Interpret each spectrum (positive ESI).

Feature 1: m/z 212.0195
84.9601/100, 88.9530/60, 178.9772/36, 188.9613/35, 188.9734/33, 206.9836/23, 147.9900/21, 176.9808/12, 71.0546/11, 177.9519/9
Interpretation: Reads as inorganic or metal-containing ion. Retention 182 s.

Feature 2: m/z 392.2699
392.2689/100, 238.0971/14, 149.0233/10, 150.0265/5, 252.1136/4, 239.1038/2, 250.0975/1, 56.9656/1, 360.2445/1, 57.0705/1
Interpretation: Fragment formulas: 360.2445 C24H30N3+, 252.1136 C15H14N3O+, 250.0975 C15H12N3O+, 238.0971 C14H12N3O+. Tentative composition C25H34N3O+. Retention 391 s.
Chance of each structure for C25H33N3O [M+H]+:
- Metacycloprodigiosin, CCC1CCCCCCCCc2cc1c(C=C1N=C(c3ccc[nH]3)C=C1OC)[nH]2, p=0.08
- CCCCC1CCCCCCc2[nH]c(C=C3N=C(c4ccc[nH]4)C=C3OC)cc21, p=0.06
- CCCCC1CCCCCCc2cc1c(C=C1N=C(c3ccc[nH]3)C=C1OC)[nH]2, p=0.05
- C=CCCCCCCCCCc1ccc(C=C2N=C(c3ccc[nH]3)C=C2OC)[nH]1, p=0.03
- 2-(benzotriazol-2-yl)-6-dodec-1-en-3-yl-4-methylphenol, C=CC(CCCCCCCCC)c1cc(C)cc(-n2nc3ccccc3n2)c1O, p=0.03
- other, p=0.75

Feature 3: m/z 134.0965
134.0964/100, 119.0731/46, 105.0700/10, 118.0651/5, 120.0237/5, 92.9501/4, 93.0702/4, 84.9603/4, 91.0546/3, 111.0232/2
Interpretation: The ion is C9H12N+. Retention 23 s.
Chance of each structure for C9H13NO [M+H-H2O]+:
- Halostachine, CNCC(O)c1ccccc1, p=0.30
- other, p=0.70

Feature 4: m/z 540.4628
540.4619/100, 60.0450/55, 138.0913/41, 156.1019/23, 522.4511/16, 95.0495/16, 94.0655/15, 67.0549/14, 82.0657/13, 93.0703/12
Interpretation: Tentative composition C32H62NO5+. A better scan would help confirm this. Retention 559 s.

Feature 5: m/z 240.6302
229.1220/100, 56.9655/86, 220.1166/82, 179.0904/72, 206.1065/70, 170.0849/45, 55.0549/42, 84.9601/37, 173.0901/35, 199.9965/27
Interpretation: No confident formula. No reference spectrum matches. Retention 335 s.

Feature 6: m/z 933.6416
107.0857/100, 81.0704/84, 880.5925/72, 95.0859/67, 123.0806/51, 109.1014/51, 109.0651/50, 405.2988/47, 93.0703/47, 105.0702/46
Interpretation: By mass alone: 123.0806 C8H11O+, 109.1014 C8H13+, 107.0857 C8H11+, 95.0859 C7H11+, 81.0704 C6H9+. No confident formula. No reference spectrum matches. Retention 611 s.

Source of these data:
Acquired on: Q Exactive Plus
Study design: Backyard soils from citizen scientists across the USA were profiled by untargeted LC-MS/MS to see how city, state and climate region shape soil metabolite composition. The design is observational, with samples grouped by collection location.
Material: backyard soil
Method: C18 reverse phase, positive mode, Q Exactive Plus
Setting: city: Collegeville
Extract: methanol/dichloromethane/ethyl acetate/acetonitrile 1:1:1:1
State: PA
Title: Universtiy of Oklahoma USA soils 2019
